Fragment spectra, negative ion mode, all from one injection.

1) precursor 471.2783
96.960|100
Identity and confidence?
Tentative composition C25H41O8-. What was isolated is the M+2 isotope of that ion. The spectrum may be mixed. tR 669 s. CE 30.

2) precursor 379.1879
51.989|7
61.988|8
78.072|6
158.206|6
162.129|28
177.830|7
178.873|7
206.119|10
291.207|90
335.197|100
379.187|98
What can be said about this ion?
Neutral losses: CO2 to 335.197. Ranked ion formulas (unconfirmed): C19H27N2O6- 0.57. If right, neutral C19H28N2O6, [M-H]-. If C19H27N2O6-: main product ions: 335.197 C18H27N2O4-, 291.207 C17H27N2O2-, 162.129 C11H16N-. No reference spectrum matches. tR 498 s. CE 30.

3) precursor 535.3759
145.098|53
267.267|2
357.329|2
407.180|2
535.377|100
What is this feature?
Tentatively Lys-CA, CC(CCC(=O)NC(CCCCN)C(=O)O)C1CCC2C3C(O)CC4CC(O)CCC4(C)C3CC(O)C12C or a related isomer (C30H52N2O6, [M-H]-). Estimated probability 0.67. tR 509 s. CE 30.
Annotated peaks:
  145.098: C6H13N2O2-
  535.377: precursor
Possible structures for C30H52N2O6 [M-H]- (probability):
  Lys-CA, CC(CCC(=O)NC(CCCCN)C(=O)O)C1CCC2C3C(O)CC4CC(O)CCC4(C)C3CC(O)C12C, p=0.42
  other, p=0.58

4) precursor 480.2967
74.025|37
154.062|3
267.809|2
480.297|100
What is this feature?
Likely formula C26H43NO7 ([M-H]-, ion C26H42NO7-). Class: Steroids and steroid derivatives. Estimated probability 0.72. tR 526 s. CE 30.
Annotated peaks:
  74.025: C2H4NO2-
  480.297: precursor
Possible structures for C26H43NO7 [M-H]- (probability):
  CC(CCC(=O)NCC(=O)O)C1CCC2C3C(O)CC4C(O)C(O)CCC4(C)C3CC(O)C12C, p=0.30
  CC(CCC(=O)NCC(=O)O)C1CCC2C3C(O)C(O)C4CC(O)CCC4(C)C3CC(O)C12C (in silico), p=0.03
  other, p=0.67

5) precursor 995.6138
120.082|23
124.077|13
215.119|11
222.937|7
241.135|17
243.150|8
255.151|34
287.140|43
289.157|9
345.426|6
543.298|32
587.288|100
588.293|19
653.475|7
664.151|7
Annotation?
No formula scored well. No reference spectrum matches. tR 666 s. CE 30.

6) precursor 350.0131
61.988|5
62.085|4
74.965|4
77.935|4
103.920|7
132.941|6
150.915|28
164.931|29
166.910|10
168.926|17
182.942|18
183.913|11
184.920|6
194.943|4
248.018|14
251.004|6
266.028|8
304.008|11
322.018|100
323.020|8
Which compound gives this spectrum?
Reads as inorganic or metal-containing ion. Estimated probability 0.80. tR 555 s. CE 30.

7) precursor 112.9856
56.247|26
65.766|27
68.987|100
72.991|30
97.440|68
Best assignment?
Composition C2F3O2-; not identified further. A better scan would help confirm this. Some main peaks are unassigned, so the spectrum may be mixed. tR 519 s. CE 30.

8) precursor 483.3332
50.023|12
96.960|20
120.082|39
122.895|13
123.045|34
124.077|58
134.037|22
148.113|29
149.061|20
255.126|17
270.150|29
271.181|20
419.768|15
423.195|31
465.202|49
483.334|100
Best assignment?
No formula scored well. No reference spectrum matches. tR 586 s. CE 30.

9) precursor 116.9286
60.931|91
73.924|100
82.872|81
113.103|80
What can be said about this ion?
Reads as inorganic or metal-containing ion. Estimated probability 0.65. tR 542 s. CE 30.

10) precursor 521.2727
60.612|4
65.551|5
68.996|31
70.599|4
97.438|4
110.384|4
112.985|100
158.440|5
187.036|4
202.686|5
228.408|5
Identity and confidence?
Composition C26H40F3O7-; not identified further. This ion alone may not settle the call. Estimated probability 0.93. tR 667 s. CE 30.
Annotated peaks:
  68.996: CF3-
  112.985: C2F3O2-
  187.036: C12H5F2-

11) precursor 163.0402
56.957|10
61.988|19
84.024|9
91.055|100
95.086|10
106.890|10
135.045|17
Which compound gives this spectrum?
Neutral losses: CO to 135.045. Ranked ion formulas (unconfirmed): C9H7O3- 0.93. If C9H7O3-: fragments: 135.045 C8H7O2-, 91.055 C7H7-. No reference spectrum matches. tR 620 s. CE 30.

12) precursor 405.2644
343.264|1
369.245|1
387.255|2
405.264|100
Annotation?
Composition C24H37O5-; not identified further. tR 636 s. CE 30.

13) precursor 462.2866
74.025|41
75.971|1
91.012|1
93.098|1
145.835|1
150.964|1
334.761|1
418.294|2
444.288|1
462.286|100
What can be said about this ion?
Tentative composition C26H40NO6-. Class: Steroids and steroid derivatives. Estimated probability 0.74. tR 645 s. CE 30.
Annotated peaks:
  74.025: C2H4NO2-
  462.286: precursor
Possible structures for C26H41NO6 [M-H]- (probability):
  7-oxo-glycodeoxycholate, CC(CCC(=O)NCC(=O)O)C1CCC2C3C(=O)CC4CC(O)CCC4(C)C3CC(O)C12C, p=0.27
  CC(CCC(=O)NCC(=O)O)C1CCC2C3C(O)CC4CC(O)CCC4(C)C3CC(=O)C12C (in silico), p=0.03
  CC(CCC(=O)NCC(=O)O)C1CCC2C3C(O)CC4CC(=O)CCC4(C)C3CC(O)C12C (in silico), p=0.03
  other, p=0.67

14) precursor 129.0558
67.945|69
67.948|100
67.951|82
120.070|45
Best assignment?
Composition C6H9O3-; not identified further. Some main peaks are unassigned, so the spectrum may be mixed. tR 518 s. CE 30.

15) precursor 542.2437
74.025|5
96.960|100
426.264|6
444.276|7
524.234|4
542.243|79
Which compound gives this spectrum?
No formula scored well. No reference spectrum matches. tR 559 s. CE 30.

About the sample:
Mass spectrometer: Thermo Scientific Q Exactive Plus
